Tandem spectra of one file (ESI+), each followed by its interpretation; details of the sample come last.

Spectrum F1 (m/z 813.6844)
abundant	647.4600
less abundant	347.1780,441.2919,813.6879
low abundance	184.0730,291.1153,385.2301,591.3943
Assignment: Tentative composition C47H94N2O6P+. Much of the strong signal is not assigned to this ion. Elutes at 538 s.

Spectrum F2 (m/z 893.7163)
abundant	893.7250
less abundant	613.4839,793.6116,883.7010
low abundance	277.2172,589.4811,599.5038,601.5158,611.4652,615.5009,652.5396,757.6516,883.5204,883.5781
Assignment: Tentative composition C55H98NaO7+. Another ion of the same compound would help confirm this. Elutes at 543 s.

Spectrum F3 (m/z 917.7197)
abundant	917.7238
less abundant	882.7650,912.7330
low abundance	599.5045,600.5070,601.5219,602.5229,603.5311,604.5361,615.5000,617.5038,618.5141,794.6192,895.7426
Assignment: The ion is C57H98NaO7+. Another ion of the same compound would help confirm this. Elutes at 558 s.

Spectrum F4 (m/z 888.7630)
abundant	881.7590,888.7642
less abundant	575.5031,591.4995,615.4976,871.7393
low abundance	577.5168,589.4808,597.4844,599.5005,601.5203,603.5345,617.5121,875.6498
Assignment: The ion is C55H102NO7+. Likely class: Glycerolipids. (p = 0.98). Elutes at 559 s.
Peak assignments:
888.7642 C55H102NO7+ precursor
871.7393 C55H99O7+ loss of NH3
617.5121 C39H69O5+
615.4976 C39H67O5+
599.5005 C39H67O4+
591.4995 C37H67O5+
589.4808 C37H65O5+
577.5168 C37H69O4+
575.5031 C37H67O4+

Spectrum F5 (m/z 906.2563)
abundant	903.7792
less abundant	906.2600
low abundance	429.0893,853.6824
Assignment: Reads as siloxane background ion. A better scan would help confirm this. (p = 0.93). Elutes at 562 s.

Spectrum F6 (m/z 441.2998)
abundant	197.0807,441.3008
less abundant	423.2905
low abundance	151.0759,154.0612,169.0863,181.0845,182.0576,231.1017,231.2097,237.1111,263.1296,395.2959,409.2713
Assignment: Tentative composition C28H41O4+. (p = 0.53). Elutes at 566 s.
Peak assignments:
441.3008 C28H41O4+ precursor
423.2905 C28H39O3+ loss of H2O
237.1111 C13H17O4+
231.2097 C17H27+
197.0807 C10H13O4+
169.0863 C9H13O3+
151.0759 C9H11O2+
Structure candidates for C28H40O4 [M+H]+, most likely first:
CCCCCC=CCC=CCC=CCC=CCCCC1=C(C)C(=O)C(OC)=C(OC)C1=O, p=30%
not listed, p=70%

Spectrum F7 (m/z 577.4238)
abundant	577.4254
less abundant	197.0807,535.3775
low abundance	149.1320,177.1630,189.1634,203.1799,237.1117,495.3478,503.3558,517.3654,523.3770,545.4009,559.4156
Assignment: Precursor loses C3H6 to 535.3775. Formula candidates: C38H57O4+, score 0.80. Under C38H57O4+: main product ions: 559.4156 C38H55O3+, 545.4009 C37H53O3+, 535.3775 C35H51O4+, 523.3770 C34H51O4+, 237.1117 C13H17O4+, 197.0807 C10H13O4+. Elutes at 567 s.

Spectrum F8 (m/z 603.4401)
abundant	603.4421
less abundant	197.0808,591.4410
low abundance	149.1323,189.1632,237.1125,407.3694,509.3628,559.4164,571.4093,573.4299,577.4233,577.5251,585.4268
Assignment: Formula candidates: C40H59O4+, score 0.85. Top candidate: [M+H]+ of C40H58O4. Under C40H59O4+: fragments: 577.4233 C38H57O4+, 559.4164 C38H55O3+, 237.1125 C13H17O4+, 197.0808 C10H13O4+, 149.1323 C11H17+. Elutes at 567 s.

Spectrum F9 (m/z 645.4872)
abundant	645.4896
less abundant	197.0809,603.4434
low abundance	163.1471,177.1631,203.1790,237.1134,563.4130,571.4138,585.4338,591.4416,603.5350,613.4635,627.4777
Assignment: Tentative composition C43H65O4+. Likely class: Prenol lipids. (p = 0.65). Elutes at 567 s.
Peak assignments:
645.4896 C43H65O4+ precursor
627.4777 C43H63O3+ loss of H2O
613.4635 C42H61O3+ loss of CH4O
603.4434 C40H59O4+ loss of C3H6
591.4416 C39H59O4+ loss of C4H6
237.1134 C13H17O4+
197.0809 C10H13O4+

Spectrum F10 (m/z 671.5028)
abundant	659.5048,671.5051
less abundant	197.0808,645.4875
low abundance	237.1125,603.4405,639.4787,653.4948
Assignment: Formula candidates: C45H67O4+, score 0.80. Top candidate: [M+H]+ of C45H66O4. Under C45H67O4+: peaks explained: 645.4875 C43H65O4+, 603.4405 C40H59O4+, 237.1125 C13H17O4+, 197.0808 C10H13O4+. Elutes at 568 s.

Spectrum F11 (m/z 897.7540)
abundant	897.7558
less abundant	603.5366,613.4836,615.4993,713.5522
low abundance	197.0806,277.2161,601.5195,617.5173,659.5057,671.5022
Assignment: Tentative composition C57H101O7+. Another ion of the same compound would help confirm this. (p = 0.75). Elutes at 568 s.
Peak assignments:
897.7558 C57H101O7+ precursor
617.5173 C39H69O5+
615.4993 C39H67O5+
613.4836 C39H65O5+
603.5366 C39H71O4+
601.5195 C39H69O4+
277.2161 C18H29O2+
197.0806 C10H13O4+

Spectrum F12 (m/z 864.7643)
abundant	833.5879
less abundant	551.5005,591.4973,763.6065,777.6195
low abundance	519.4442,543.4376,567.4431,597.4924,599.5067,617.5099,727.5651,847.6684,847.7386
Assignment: Tentative composition C53H102NO7+. Elutes at 570 s.

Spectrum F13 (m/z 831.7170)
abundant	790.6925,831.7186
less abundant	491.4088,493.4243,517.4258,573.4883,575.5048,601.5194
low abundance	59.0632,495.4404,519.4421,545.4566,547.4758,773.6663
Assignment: Tentative composition C51H95N2O6+. Another ion of the same compound would help confirm this. (p = 0.55). Elutes at 576 s.
Peak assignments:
831.7186 C51H95N2O6+ precursor
790.6925 C49H92NO6+ loss of C2H3N
773.6663 C49H89O6+ loss of C2H6N2
601.5194 C39H69O4+
575.5048 C37H67O4+
573.4883 C37H65O4+
545.4566 C35H61O4+
519.4421 C33H59O4+
517.4258 C33H57O4+
495.4404 C31H59O4+
493.4243 C31H57O4+
491.4088 C31H55O4+

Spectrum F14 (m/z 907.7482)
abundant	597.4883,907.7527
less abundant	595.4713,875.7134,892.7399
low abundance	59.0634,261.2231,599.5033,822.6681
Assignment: Tentative composition C57H99N2O6+. Another ion of the same compound would help confirm this. (p = 0.69). Elutes at 578 s.
Peak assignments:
907.7527 C57H99N2O6+ precursor
599.5033 C39H67O4+
597.4883 C39H65O4+

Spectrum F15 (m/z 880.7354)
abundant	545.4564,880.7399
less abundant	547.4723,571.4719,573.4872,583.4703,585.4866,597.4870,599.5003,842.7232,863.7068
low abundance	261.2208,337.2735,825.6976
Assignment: Tentative composition C56H98NO6+. Likely class: Glycerolipids. (p = 0.66). Elutes at 583 s.
Peak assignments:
880.7399 C56H98NO6+ precursor
842.7232 C53H96NO6+ loss of C3H2
825.6976 C53H93O6+ loss of C3H5N
597.4870 C39H65O4+
585.4866 C38H65O4+
583.4703 C38H63O4+
573.4872 C37H65O4+
571.4719 C37H63O4+
547.4723 C35H63O4+
545.4564 C35H61O4+
337.2735 C21H37O3+
261.2208 C18H29O+

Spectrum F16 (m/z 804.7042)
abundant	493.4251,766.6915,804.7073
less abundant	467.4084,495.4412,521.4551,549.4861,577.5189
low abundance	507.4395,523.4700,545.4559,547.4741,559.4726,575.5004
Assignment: Tentative composition C50H94NO6+. Likely class: Glycerolipids. (p = 0.89). Elutes at 586 s.
Peak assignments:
804.7073 C50H94NO6+ precursor
766.6915 C47H92NO6+ loss of C3H2
577.5189 C37H69O4+
559.4726 C36H63O4+
549.4861 C35H65O4+
547.4741 C35H63O4+
545.4559 C35H61O4+
523.4700 C33H63O4+
521.4551 C33H61O4+
507.4395 C32H59O4+
495.4412 C31H59O4+
493.4251 C31H57O4+
467.4084 C29H55O4+

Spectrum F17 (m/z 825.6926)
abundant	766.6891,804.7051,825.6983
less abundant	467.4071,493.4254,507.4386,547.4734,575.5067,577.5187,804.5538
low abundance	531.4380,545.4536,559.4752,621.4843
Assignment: Tentative composition C51H94NaO6+. A better scan would help confirm this. Elutes at 587 s.

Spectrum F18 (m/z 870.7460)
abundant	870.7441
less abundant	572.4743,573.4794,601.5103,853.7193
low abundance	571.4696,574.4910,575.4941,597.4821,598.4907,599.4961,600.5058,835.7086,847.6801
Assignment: The ion is C55H98NO6+. The selected precursor is its M+2 isotope peak. Elutes at 587 s.

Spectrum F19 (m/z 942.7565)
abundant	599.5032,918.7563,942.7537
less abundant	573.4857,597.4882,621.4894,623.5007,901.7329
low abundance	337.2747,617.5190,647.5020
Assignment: The ion is C61H100NO6+. Likely class: Glycerolipids. (p = 0.97). Elutes at 588 s.
Peak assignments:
942.7537 C61H100NO6+ precursor
901.7329 C59H97O6+ loss of C2H3N
647.5020 C43H67O4+
623.5007 C41H67O4+
621.4894 C41H65O4+
599.5032 C39H67O4+
597.4882 C39H65O4+
573.4857 C37H65O4+
337.2747 C21H37O3+

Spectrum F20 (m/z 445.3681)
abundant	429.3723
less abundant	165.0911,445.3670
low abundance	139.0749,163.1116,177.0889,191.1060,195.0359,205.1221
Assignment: The ion is C29H49O3+. A better scan would help confirm this. Elutes at 589 s.

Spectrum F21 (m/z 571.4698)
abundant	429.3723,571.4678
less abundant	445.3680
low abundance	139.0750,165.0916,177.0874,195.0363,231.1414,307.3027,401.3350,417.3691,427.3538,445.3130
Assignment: Low-mass fragments fit 165.0916 C10H13O2+. Formula candidates: C35H64NaO4+, score 0.09. Elutes at 589 s.

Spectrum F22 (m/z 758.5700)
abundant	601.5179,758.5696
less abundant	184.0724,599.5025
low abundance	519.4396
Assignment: C42H81NO8P+; most likely C42H80NO8P as [M+H]+. No structure assigned. (p = 0.77). Elutes at 591 s.
Peak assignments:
758.5696 C42H81NO8P+ precursor
601.5179 C39H69O4+ loss of C3H12NO4P
599.5025 C39H67O4+ loss of C3H14NO4P
519.4396 C33H59O4+
184.0724 C5H15NO4P+

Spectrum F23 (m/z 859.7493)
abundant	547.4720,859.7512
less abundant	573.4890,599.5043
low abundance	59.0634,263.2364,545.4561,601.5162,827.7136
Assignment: Tentative composition C53H99N2O6+. Another ion of the same compound would help confirm this. (p = 0.86). Elutes at 592 s.
Peak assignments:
859.7512 C53H99N2O6+ precursor
599.5043 C39H67O4+
573.4890 C37H65O4+
547.4720 C35H63O4+
545.4561 C35H61O4+

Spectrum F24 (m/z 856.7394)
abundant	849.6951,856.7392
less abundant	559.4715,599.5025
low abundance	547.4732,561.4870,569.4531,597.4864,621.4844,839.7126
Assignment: The ion is C54H98NO6+. Elutes at 594 s.

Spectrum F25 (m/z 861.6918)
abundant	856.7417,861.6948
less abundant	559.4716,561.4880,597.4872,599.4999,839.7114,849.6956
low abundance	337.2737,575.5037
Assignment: The ion is C54H94NaO6+. Likely class: Glycerolipids. Another ion of the same compound would help confirm this. (p = 0.91). Elutes at 594 s.
Peak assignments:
861.6948 C54H94NaO6+ precursor
599.4999 C37H68NaO4+

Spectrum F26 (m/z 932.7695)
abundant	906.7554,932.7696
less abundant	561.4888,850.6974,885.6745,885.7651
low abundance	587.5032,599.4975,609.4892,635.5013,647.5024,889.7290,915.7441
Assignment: Tentative composition C60H102NO6+. Likely class: Glycerolipids. (p = 0.89). Elutes at 596 s.
Peak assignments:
932.7696 C60H102NO6+ precursor
906.7554 C58H100NO6+ loss of C2H2
889.7290 C58H97O6+ loss of C2H5N
647.5024 C43H67O4+
609.4892 C40H65O4+
587.5032 C38H67O4+
561.4888 C36H65O4+

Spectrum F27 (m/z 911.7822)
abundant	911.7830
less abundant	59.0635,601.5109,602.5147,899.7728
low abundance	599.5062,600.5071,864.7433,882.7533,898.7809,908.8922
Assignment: Tentative composition C57H103N2O6+. Another ion of the same compound would help confirm this. Elutes at 598 s.

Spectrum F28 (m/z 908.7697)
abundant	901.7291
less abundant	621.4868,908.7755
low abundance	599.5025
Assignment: The ion is C58H102NO6+. Much of the strong signal is not assigned to this ion. Elutes at 600 s.

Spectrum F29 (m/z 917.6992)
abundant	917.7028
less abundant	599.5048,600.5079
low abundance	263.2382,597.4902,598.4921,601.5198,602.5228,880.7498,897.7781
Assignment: The ion is C57H98KO6+. Another ion of the same compound would help confirm this. Elutes at 603 s.

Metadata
Source: Rattus norvegicus
Preparation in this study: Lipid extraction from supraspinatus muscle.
Sample metadata: health: rotator cuff tear; time: 0 days after surgery; setting: right shoulder; material: supraspinatus muscle
Title: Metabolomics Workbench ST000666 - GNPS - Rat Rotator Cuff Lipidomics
Keywords: Metabolomics Workbench, ST000666, MS analysis
